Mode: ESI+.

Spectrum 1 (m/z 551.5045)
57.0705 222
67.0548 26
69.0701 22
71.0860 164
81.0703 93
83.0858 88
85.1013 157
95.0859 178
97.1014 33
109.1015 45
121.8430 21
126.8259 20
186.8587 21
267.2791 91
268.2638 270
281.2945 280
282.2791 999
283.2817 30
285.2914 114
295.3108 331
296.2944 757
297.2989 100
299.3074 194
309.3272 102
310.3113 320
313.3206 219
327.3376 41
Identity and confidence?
Ion formula C35H67O4+; adduct and structure open. This scan alone may not settle the call. Much of the strong signal is not assigned to this ion. RT 624 s.

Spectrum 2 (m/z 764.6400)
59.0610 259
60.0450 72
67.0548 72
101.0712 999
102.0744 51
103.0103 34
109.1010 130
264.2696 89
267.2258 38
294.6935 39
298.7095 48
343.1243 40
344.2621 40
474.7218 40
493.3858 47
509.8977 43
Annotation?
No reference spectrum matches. No confident formula. By mass alone: 109.1010 C8H13+, 101.0712 C4H9N2O+, 67.0548 C5H7+, 60.0450 C2H6NO+, 59.0610 C2H7N2+. RT 626 s.

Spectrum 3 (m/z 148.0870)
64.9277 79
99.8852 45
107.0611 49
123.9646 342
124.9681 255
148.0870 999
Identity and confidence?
Ion formula C8H10N3+; adduct and structure open. This scan alone may not settle the call. RT 626 s.

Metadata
Organism or sample type: Mus musculus
MS platform: Q Exactive
Preparation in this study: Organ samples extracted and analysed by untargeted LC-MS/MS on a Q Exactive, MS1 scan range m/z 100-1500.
Sample: sex: female; material: brain
Title: ABX 3D Mouse Plates 22-28
MassIVE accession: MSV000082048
